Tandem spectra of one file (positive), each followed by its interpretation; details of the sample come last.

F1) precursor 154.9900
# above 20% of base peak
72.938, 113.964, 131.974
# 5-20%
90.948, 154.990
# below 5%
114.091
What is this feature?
Likely inorganic or metal-containing ion. Observed at 734 s.

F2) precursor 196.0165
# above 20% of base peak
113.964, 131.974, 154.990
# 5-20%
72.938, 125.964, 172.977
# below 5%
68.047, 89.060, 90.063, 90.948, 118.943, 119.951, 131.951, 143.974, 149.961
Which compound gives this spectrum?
Likely inorganic or metal-containing ion. Observed at 736 s.

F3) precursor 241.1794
# above 20% of base peak
57.034 [C3H5O+], 67.055 [C5H7+], 81.070 [C6H9+], 85.065 [C5H9O+], 93.070 [C7H9+], 135.117 [C10H15+], 149.132 [C11H17+], 159.117 [C12H15+]
# 5-20%
67.884, 79.054 [C6H7+], 83.086 [C6H11+], 95.086 [C7H11+], 97.065 [C6H9O+], 107.086 [C8H11+], 121.101 [C9H13+], 133.101, 134.060, 177.127 [C12H17O+], 195.137 [C12H19O2+], 223.169 [C14H23O2+], 241.179 [C14H25O3+ (precursor)]
# below 5%
111.081 [C7H11O+]
Annotation?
A weak lead: FA 12:2;O ethyl ester, C14H24O3, [M+H]+. Observed at 739 s.

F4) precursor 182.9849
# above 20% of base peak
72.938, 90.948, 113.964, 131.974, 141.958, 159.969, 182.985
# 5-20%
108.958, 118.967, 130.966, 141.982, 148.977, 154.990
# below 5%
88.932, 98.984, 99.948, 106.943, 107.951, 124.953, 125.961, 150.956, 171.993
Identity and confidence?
Likely inorganic or metal-containing ion. Observed at 740 s.

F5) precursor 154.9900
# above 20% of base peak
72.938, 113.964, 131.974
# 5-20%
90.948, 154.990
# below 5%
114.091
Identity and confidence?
Likely inorganic or metal-containing ion. Observed at 745 s.

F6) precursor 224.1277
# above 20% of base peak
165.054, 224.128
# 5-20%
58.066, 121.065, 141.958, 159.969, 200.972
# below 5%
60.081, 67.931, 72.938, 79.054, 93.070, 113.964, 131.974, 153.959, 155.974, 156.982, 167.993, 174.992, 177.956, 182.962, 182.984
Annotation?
Tentative composition C12H18NO3+. Observed at 746 s.

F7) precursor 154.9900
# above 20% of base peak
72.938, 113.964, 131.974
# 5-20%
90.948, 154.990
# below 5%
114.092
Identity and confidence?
Likely inorganic or metal-containing ion. Observed at 756 s.

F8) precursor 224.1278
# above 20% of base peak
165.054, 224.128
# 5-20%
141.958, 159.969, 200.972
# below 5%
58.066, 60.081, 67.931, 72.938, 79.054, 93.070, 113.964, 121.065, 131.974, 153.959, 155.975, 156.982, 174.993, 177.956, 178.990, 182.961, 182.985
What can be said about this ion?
Tentative composition C12H18NO3+. Observed at 757 s.

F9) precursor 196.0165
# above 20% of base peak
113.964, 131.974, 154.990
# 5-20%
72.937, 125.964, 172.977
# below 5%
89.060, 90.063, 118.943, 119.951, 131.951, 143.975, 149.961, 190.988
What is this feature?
Likely inorganic or metal-containing ion. Observed at 759 s.

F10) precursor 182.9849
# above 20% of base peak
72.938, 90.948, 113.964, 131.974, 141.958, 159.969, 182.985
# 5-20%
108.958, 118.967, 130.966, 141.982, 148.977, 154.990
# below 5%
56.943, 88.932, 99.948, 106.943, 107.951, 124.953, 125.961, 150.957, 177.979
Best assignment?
Likely inorganic or metal-containing ion. Observed at 763 s.

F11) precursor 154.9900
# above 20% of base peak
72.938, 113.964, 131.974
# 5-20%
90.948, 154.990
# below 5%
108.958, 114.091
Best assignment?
Likely inorganic or metal-containing ion. Observed at 767 s.

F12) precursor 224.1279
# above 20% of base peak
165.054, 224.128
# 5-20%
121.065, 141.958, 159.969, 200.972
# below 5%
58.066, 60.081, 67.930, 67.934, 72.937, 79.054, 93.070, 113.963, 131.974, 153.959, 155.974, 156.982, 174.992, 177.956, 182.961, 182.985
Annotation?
Tentative composition C12H18NO3+. Observed at 769 s.

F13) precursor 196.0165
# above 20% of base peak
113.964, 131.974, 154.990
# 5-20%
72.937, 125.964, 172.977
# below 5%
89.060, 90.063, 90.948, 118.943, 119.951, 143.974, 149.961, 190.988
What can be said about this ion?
Likely inorganic or metal-containing ion. Observed at 770 s.

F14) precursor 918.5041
# above 20% of base peak
395.294 [C27H39O2+], 411.289 [C27H39O3+]
# 5-20%
85.029 [C4H5O2+], 129.054 [C6H9O3+], 251.179 [C19H23+], 269.188, 281.226 [C21H29+], 317.211 [C20H29O3+], 377.284 [C27H37O+], 413.303, 447.310 [C27H43O5+]
# below 5%
69.070, 81.070 [C6H9+], 157.100, 159.117, 249.164, 279.210, 285.186, 287.200, 293.124, 393.275, 901.476 [C45H73O18+]
What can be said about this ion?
Likely formula C45H72O18 ([M+NH4]+, ion C45H76NO18+). Likely class: Steroids and steroid derivatives. Observed at 776 s.
Possible structures for C45H72O18 [M+NH4]+ (probability): CC(CCC(=O)C(C)C1C(=O)CC2C3CC=C4CC(OC5OC(CO)C(O)C(O)C5OC5OC(C)C(O)C(O)C5O)CCC4(C)C3CCC21C)COC1OC(CO)C(O)C(O)C1O, p=0.30 | CC(CC=C1OC2CC3C4CC=C5CC(OC6OC(CO)C(O)C(O)C6OC6OC(C)C(O)C(O)C6O)CCC5(C)C4CCC3(C)C2C1(C)O)COC1OC(CO)C(O)C(O)C1O, p=0.08 | CC1CCC2(OC1)OC1CC3C4CC=C5CC(OC6OC(C)C(O)C(O)C6OC6OC(CO)C(O)C(OC7OC(CO)C(O)C(O)C7O)C6O)CCC5(C)C4CCC3(C)C1(O)C2C, p=0.06 | not listed, p=0.56

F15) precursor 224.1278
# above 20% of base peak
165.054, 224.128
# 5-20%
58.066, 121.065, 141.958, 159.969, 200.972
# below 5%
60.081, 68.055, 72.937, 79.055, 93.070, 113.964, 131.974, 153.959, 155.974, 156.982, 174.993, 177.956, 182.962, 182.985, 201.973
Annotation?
Tentative composition C12H18NO3+. Observed at 780 s.

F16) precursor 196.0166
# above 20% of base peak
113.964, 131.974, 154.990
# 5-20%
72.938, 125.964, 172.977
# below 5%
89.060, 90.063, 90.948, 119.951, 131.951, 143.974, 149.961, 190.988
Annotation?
Likely inorganic or metal-containing ion. Observed at 782 s.

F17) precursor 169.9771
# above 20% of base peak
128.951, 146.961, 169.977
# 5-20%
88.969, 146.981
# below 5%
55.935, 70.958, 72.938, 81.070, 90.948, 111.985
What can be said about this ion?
Likely inorganic or metal-containing ion. Observed at 783 s.

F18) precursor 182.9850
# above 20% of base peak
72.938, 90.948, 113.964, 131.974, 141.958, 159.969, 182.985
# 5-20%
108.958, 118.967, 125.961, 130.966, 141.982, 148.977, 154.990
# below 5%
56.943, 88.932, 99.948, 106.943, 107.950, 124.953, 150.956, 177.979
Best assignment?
Likely inorganic or metal-containing ion. Observed at 785 s.

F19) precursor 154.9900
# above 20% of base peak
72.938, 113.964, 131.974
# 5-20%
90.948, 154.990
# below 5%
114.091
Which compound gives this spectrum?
Likely inorganic or metal-containing ion. Observed at 791 s.

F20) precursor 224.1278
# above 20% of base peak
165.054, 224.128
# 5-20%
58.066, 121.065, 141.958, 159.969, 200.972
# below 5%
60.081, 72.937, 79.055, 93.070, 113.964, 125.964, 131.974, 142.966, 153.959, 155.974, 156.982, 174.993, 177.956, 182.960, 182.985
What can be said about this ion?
Tentative composition C12H18NO3+. Observed at 791 s.

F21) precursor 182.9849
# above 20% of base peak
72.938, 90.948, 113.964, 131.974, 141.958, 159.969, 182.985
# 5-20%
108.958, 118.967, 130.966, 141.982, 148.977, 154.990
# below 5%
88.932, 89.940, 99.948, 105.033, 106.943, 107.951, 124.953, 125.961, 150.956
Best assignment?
Likely inorganic or metal-containing ion. Observed at 797 s.

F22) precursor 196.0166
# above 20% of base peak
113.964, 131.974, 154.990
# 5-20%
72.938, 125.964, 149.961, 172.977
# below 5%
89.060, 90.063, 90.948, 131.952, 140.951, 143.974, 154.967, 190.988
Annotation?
Likely inorganic or metal-containing ion. Observed at 805 s.

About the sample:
Organism or sample type: Solanum swartzianum
Acquired on: Q Exactive Plus
Preparation in this study: Herbarium plant material extracted; LC-MS/MS on Q Exactive Plus in positive mode.
Method: positive mode, Q Exactive Plus
Material: herbarium plant specimen
Dataset: RFA Herbarium Solanum samples 2018
MassIVE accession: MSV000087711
